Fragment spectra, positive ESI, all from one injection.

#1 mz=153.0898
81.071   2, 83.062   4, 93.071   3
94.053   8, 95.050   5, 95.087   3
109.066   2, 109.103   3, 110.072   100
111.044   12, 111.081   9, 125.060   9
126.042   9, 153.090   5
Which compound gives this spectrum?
Likely formula C9H12O2 ([M+H]+, ion C9H13O2+). It comes off at 0.4 min.

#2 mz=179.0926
93.071   4, 95.050   4, 95.062   25
105.035   15, 107.087   5, 119.051   11
121.066   10, 135.082   11, 137.082   100 <C6H9N4+ (C2H2O lost)>
138.087   7, 147.044   23, 161.061   9
161.084   4, 179.093   15 <C8H11N4O+ precursor>
What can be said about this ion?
Ion formula probably C8H11N4O+. This scan alone may not settle the call. It comes off at 0.5 min.

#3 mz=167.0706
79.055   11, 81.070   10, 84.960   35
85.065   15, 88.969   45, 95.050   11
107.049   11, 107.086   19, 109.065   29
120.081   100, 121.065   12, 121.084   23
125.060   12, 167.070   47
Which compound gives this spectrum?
Losses from the precursor: C2H2O to 125.060, CH2O2 to 121.065, C2H4O2 to 107.049, C3H2O3 to 81.070. Fragments with one fitting formula: 125.060 C7H9O2+, 121.065 C8H9O+, 109.065 C7H9O+, 107.086 C8H11+, 107.049 C7H7O+, 95.050 C6H7O+, 85.065 C5H9O+, 81.070 C6H9+, 79.055 C6H7+. No formula scored well. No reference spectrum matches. It comes off at 0.5 min.

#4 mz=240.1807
89.060   46 <C4H9O2+>, 90.064   2, 107.071   5 <C4H11O3+ (*OCCOCCO)>
133.086   30, 134.089   2, 151.096   5 <C6H15O4+ (*OCCOCCOCCO)>
158.974   2, 177.112   6 <C8H17O4+ (C2H9NO lost)>, 195.123   100 <C8H19O5+ (C2H7N lost)>
196.126   11
Which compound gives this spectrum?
Likely 3,6,9,12-Tetraoxatetradecan-1-ol, CCOCCOCCOCCOCCO (C10H22O5, [M+NH4]+). It comes off at 0.5 min.
Candidates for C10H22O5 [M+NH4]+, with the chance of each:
3,6,9,12-Tetraoxatetradecan-1-ol, CCOCCOCCOCCOCCO 73%
none of these 27%

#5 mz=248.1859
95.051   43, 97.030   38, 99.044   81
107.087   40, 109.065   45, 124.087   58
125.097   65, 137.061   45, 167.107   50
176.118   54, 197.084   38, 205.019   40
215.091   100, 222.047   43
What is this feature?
Ion formula probably C12H26NO4+. This scan alone may not settle the call. It comes off at 0.6 min.

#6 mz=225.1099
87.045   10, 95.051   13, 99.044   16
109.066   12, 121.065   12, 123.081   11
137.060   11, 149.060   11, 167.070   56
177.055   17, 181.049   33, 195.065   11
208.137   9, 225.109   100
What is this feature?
Fragments with one fitting formula: 99.044 C5H7O2+, 87.045 C4H7O2+. No formula scored well. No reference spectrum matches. It comes off at 0.6 min.

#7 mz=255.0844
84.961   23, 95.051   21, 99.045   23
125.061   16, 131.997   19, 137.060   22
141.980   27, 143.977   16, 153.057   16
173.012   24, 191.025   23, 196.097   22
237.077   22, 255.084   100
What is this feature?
Ion formula probably C10H16NaO6+. Another ion of the same compound would help confirm this. It comes off at 0.6 min.

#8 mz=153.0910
79.055   6 <C6H7+ (C3H6O2 lost)>, 81.070   8 <C6H9+ (C3H4O2 lost)>, 93.070   6 <C7H9+ (C2H4O2 lost)>
95.050   100 <C6H7O+ (C3H6O lost)>, 97.065   10 <C6H9O+ (C3H4O lost)>, 99.044   7 <C5H7O2+ (C4H6 lost)>
109.065   16 <C7H9O+ (C2H4O lost)>, 111.044   14 <C6H7O2+ (C3H6 lost)>, 111.081   16 <C7H11O+ (C2H2O lost)>
113.964   29, 125.060   10 <C7H9O2+ (C2H4 lost)>, 130.982   6
131.974   13, 153.091   8
Annotation?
Likely formula C9H12O2 ([M+H]+, ion C9H13O2+). It comes off at 0.6 min.

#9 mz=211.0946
89.060   100 <C4H9O2+>, 95.050   7 <C6H7O+>, 105.034   8 <C7H5O+>
107.071   9 <C4H11O3+>, 109.065   6 <C7H9O+>, 133.086   54
137.060   9 <C8H9O2+ (CH7NaO2 lost)>, 149.060   21, 151.096   10 <C6H15O4+ (C3HNa lost)>
167.070   19, 177.112   10, 189.006   6
195.123   94, 211.094   78 <C9H16NaO4+ precursor>
Which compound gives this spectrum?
Ion formula probably C9H16NaO4+. This scan alone may not settle the call. It comes off at 0.6 min.

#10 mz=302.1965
102.092   33 <C5H12NO+>, 123.044   12 <C7H7O2+>, 123.118   11
137.060   7 <C8H9O2+>, 139.039   8 <C7H7O3+>, 145.050   14 <C6H9O4+>
147.044   7 <C9H7O2+>, 151.039   34 <C8H7O3+>, 162.076   19 <C6H12NO4+>
200.128   10 <C10H18NO3+>, 202.107   65 <C9H16NO4+>, 203.056   10
203.111   8, 302.196   100 <C15H28NO5+ precursor>
What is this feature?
Ion formula probably C15H28NO5+. It comes off at 0.6 min.
Candidates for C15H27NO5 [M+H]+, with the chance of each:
CC1(C)CC(O)CC(C)(C)N1CCOC(=O)CCC(=O)O 22%
CC1(C)CC(O)CC(C)(C)N1CCOC(=O)CCOC=O 8%
none of these 70%

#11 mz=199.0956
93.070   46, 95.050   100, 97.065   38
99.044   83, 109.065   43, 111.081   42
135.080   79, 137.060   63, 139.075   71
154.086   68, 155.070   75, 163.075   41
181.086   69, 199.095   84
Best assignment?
Losses from the precursor: H2O to 181.086, 2 H2O to 163.075, C2H4O2 to 139.075. Fragments with one fitting formula: 111.081 C7H11O+, 109.065 C7H9O+, 99.044 C5H7O2+, 97.065 C6H9O+, 95.050 C6H7O+, 93.070 C7H9+. No formula scored well. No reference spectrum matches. It comes off at 0.6 min.

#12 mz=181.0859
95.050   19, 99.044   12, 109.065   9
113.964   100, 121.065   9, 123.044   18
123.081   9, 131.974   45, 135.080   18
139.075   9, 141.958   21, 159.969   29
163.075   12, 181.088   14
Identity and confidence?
Ion formula probably C10H13O3+. Some main peaks are unassigned, so the spectrum may be mixed. It comes off at 0.6 min.

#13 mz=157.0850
83.050   16 <C5H7O+ (C3H6O2 lost)>, 97.029   100 <C5H5O2+ (C3H8O lost)>, 97.065   47 <C6H9O+ (C2H4O2 lost)>
99.044   41 <C5H7O2+ (C3H6O lost)>, 106.992   18, 111.044   22 <C6H7O2+ (C2H6O lost)>
111.081   29 <C7H11O+ (CH2O2 lost)>, 115.964   34, 125.003   36
128.951   40, 135.945   21, 139.075   23 <C8H11O2+ (H2O lost)>
146.961   27, 157.084   43
What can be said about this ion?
Ion formula probably C8H13O3+. This scan alone may not settle the call. It comes off at 0.7 min.

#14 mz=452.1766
85.029   17 <C4H5O2+>, 97.029   21 <C5H5O2+>, 109.029   11 <C6H5O2+>
115.039   25 <C5H7O3+>, 123.044   56 <C7H7O2+>, 133.049   14 <C5H9O4+>
139.039   100 <C7H7O3+>, 141.054   29 <C7H9O3+>, 147.044   16 <C9H7O2+>
165.055   28 <C9H9O3+>, 207.066   12 <C11H11O4+>, 271.118   31 <C13H19O6+>
272.122   14, 291.086   35 <C15H15O6+>
Which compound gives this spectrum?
Likely formula C18H26O12 ([M+NH4]+, ion C18H30NO12+). It comes off at 0.7 min.

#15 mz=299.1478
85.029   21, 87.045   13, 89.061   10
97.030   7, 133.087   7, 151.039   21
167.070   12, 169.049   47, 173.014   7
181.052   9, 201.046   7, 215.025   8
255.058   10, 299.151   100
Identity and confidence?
Fragments with one fitting formula: 87.045 C4H7O2+, 85.029 C4H5O2+. Tentative formulas, best first: C15H23O6+, score 0.21. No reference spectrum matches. It comes off at 0.7 min.

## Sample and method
Listed for the study as a whole: Homo sapiens, environmental samples
Instrument: Orbitrap (Q-Exactive)
Preparation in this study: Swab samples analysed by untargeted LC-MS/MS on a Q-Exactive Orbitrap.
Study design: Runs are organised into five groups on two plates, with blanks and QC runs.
Sample metadata: material: swab
